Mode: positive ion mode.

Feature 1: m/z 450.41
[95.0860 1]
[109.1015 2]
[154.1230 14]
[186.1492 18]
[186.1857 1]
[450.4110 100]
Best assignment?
Low-mass fragments fit 154.1230 C9H16NO+, 109.1015 C8H13+, 95.0860 C7H11+. Elutes at 726 s.

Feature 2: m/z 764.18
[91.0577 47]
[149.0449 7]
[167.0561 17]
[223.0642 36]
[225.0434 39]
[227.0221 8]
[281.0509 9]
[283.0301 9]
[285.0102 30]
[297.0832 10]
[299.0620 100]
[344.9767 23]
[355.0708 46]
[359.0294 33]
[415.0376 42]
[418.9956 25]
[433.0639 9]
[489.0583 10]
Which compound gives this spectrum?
Reads as siloxane background ion. Confidence 0.95. Elutes at 776 s.

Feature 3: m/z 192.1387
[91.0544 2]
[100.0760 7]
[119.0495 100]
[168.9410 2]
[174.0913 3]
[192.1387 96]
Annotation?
Low-mass fragments fit 100.0760 C5H10NO+. Elutes at 856 s.

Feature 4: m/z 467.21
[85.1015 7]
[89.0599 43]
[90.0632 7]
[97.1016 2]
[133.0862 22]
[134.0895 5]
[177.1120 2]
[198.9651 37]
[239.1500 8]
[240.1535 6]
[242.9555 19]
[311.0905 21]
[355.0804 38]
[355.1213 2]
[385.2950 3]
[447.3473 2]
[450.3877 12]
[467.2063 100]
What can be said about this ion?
Low-mass fragments fit 133.0862 C6H13O3+, 89.0599 C4H9O2+, 85.1015 C6H13+. Elutes at 695 s.

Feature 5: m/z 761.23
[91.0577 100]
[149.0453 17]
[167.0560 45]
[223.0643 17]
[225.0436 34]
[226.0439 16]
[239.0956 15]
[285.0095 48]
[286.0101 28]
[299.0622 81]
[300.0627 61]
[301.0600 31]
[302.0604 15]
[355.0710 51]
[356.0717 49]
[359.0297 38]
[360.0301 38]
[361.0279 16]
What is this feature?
Reads as siloxane background ion. This scan alone may not settle the call. Confidence 0.93. Elutes at 762 s.

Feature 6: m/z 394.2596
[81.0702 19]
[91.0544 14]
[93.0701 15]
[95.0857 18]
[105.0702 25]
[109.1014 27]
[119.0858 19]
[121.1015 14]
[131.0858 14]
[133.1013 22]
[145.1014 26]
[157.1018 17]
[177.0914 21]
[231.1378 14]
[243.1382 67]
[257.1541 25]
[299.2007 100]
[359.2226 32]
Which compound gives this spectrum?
Low-mass fragments fit 157.1018 C12H13+, 145.1014 C11H13+, 133.1013 C10H13+, 131.0858 C10H11+, 121.1015 C9H13+, 119.0858 C9H11+, 109.1014 C8H13+, 105.0702 C8H9+, 95.0857 C7H11+, 93.0701 C7H9+, 91.0544 C7H7+, 81.0702 C6H9+. Elutes at 569 s.

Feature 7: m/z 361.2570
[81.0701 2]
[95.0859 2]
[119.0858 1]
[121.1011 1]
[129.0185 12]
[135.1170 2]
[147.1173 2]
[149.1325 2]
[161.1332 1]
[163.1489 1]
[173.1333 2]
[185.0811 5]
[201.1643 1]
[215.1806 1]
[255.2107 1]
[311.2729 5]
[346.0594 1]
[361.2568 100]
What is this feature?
Low-mass fragments fit 173.1333 C13H17+, 163.1489 C12H19+, 161.1332 C12H17+, 149.1325 C11H17+, 147.1173 C11H15+, 135.1170 C10H15+, 129.0185 C5H5O4+, 121.1011 C9H13+, 119.0858 C9H11+, 95.0859 C7H11+, 81.0701 C6H9+. Elutes at 684 s.

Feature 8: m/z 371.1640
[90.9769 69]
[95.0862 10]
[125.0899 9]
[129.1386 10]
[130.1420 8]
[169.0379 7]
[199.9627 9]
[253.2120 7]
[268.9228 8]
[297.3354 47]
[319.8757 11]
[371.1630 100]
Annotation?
Low-mass fragments fit 129.1386 C7H17N2+, 95.0862 C7H11+. Elutes at 785 s.

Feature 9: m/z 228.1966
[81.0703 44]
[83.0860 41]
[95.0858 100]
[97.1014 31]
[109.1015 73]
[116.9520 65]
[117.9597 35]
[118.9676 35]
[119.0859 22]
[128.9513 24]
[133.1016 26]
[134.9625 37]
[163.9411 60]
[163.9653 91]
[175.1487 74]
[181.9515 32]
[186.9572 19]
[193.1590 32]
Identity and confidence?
Low-mass fragments fit 109.1015 C8H13+, 97.1014 C7H13+, 95.0858 C7H11+, 83.0860 C6H11+, 81.0703 C6H9+. Elutes at 792 s.

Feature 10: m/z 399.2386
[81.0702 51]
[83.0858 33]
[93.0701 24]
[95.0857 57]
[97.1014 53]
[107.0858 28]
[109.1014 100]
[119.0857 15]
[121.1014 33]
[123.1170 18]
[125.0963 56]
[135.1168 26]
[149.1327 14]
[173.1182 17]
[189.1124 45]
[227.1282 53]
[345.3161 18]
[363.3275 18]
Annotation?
Low-mass fragments fit 173.1182 C9H17O3+, 149.1327 C11H17+, 135.1168 C10H15+, 125.0963 C8H13O+, 123.1170 C9H15+, 121.1014 C9H13+, 119.0857 C9H11+, 109.1014 C8H13+, 107.0858 C8H11+, 97.1014 C7H13+, 95.0857 C7H11+, 93.0701 C7H9+, 83.0858 C6H11+, 81.0702 C6H9+. Elutes at 568 s.

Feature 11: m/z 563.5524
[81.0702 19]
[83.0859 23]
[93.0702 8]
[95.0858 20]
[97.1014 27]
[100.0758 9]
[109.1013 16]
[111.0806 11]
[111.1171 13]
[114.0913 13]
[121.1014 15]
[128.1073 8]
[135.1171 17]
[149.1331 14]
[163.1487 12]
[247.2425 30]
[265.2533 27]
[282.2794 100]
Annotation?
Possibly a dimer of the ion at 282.2794. Low-mass fragments fit 163.1487 C12H19+, 149.1331 C11H17+, 135.1171 C10H15+, 128.1073 C7H14NO+, 121.1014 C9H13+, 114.0913 C6H12NO+, 111.1171 C8H15+, 111.0806 C7H11O+, 109.1013 C8H13+, 100.0758 C5H10NO+, 97.1014 C7H13+, 95.0858 C7H11+, 93.0702 C7H9+, 83.0859 C6H11+, 81.0702 C6H9+. Elutes at 676 s.

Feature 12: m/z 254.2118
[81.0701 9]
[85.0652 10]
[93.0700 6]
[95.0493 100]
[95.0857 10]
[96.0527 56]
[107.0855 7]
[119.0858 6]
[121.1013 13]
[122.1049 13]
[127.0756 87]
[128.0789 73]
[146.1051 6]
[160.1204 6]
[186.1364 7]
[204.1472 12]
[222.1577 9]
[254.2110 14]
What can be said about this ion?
Low-mass fragments fit 127.0756 C7H11O2+, 121.1013 C9H13+, 107.0855 C8H11+, 95.0857 C7H11+, 95.0493 C6H7O+, 93.0700 C7H9+, 85.0652 C5H9O+, 81.0701 C6H9+. Elutes at 530 s.

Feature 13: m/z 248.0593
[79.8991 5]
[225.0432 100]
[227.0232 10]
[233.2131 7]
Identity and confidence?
Reads as siloxane background ion. Confidence 0.95. Elutes at 692 s.

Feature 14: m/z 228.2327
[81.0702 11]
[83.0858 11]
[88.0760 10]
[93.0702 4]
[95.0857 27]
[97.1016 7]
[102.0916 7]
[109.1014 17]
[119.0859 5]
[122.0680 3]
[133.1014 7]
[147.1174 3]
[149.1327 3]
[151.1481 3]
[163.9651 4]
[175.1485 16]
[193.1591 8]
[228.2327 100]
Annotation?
Low-mass fragments fit 102.0916 C5H12NO+, 97.1016 C7H13+, 88.0760 C4H10NO+, 83.0858 C6H11+. Elutes at 642 s.

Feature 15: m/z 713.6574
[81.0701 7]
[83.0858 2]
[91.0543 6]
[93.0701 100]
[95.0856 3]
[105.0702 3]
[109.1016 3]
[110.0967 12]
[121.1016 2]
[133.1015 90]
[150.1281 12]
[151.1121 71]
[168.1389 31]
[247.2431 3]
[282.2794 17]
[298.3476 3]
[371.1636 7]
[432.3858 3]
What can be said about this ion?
Low-mass fragments fit 168.1389 C10H18NO+, 151.1121 C10H15O+, 150.1281 C10H16N+, 133.1015 C10H13+, 110.0967 C7H12N+, 93.0701 C7H9+, 91.0543 C7H7+, 81.0701 C6H9+. Elutes at 687 s.

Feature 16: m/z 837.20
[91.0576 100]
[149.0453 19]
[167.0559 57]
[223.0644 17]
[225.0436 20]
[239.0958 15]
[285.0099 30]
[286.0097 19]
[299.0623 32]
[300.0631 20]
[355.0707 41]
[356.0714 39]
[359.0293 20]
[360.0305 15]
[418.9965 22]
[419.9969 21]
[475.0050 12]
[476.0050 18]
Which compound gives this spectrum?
Reads as siloxane background ion. Confidence 0.95. Elutes at 765 s.

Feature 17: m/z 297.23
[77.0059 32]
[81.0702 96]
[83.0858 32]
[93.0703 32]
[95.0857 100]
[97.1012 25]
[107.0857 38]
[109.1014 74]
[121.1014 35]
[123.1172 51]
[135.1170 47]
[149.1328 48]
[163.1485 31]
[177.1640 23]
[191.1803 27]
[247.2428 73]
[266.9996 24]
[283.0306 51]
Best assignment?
Low-mass fragments fit 163.1485 C12H19+, 149.1328 C11H17+, 135.1170 C10H15+, 123.1172 C9H15+, 121.1014 C9H13+, 109.1014 C8H13+, 107.0857 C8H11+, 97.1012 C7H13+, 95.0857 C7H11+, 93.0703 C7H9+, 83.0858 C6H11+, 81.0702 C6H9+. Elutes at 660 s.

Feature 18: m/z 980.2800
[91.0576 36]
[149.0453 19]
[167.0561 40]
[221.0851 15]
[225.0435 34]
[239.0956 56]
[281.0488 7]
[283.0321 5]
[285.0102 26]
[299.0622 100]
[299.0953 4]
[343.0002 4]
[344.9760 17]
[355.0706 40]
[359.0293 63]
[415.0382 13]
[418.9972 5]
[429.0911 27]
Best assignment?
Reads as siloxane background ion. Confidence 0.95. Elutes at 779 s.

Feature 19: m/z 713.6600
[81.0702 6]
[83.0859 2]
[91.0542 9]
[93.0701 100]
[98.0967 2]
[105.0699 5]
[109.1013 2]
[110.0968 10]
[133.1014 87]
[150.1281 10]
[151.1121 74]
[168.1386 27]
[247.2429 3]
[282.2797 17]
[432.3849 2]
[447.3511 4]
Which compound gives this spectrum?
Low-mass fragments fit 168.1386 C10H18NO+, 151.1121 C10H15O+, 150.1281 C10H16N+, 133.1014 C10H13+, 110.0968 C7H12N+, 105.0699 C8H9+, 93.0701 C7H9+, 91.0542 C7H7+, 81.0702 C6H9+. Elutes at 667 s.

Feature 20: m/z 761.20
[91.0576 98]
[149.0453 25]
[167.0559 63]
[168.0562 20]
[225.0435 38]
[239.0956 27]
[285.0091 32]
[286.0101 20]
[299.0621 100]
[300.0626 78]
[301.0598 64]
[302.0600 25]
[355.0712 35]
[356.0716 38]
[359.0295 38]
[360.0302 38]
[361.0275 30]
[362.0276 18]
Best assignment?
Low-mass fragments fit 168.0562 C10H6N3+. Elutes at 763 s.

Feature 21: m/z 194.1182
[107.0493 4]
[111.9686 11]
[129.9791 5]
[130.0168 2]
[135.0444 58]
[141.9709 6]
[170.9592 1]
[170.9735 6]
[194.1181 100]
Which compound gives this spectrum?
Low-mass fragments fit 107.0493 C7H7O+. Elutes at 793 s.

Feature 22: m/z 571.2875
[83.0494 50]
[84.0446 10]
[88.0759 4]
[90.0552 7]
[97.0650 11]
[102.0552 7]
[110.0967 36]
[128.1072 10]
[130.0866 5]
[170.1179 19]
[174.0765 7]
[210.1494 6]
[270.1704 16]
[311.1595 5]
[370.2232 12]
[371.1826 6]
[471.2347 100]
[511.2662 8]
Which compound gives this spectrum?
Low-mass fragments fit 174.0765 C7H12NO4+, 170.1179 C9H16NO2+, 130.0866 C6H12NO2+, 128.1072 C7H14NO+, 110.0967 C7H12N+, 102.0552 C4H8NO2+, 97.0650 C6H9O+, 90.0552 C3H8NO2+, 84.0446 C4H6NO+, 83.0494 C5H7O+. Elutes at 541 s.

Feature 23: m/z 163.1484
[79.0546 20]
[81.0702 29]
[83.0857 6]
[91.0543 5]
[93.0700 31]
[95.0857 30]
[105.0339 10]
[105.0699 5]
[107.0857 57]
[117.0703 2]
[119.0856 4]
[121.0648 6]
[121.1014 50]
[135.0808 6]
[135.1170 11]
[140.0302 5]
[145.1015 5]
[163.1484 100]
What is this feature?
Low-mass fragments fit 135.1170 C10H15+, 121.1014 C9H13+, 119.0856 C9H11+, 107.0857 C8H11+, 105.0699 C8H9+, 95.0857 C7H11+, 93.0700 C7H9+, 91.0543 C7H7+, 83.0857 C6H11+, 81.0702 C6H9+, 79.0546 C6H7+. Elutes at 545 s.

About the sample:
Source given for the study: environmental samples
MS platform: Q Exactive
Preparation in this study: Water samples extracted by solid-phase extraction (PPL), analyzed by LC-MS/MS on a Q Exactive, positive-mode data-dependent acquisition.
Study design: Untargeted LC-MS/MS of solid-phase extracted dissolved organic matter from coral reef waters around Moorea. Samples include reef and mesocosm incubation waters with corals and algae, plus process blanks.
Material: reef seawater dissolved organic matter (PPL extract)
Setting: coral reef, Moorea
Extract: solid-phase extraction (PPL)
Project: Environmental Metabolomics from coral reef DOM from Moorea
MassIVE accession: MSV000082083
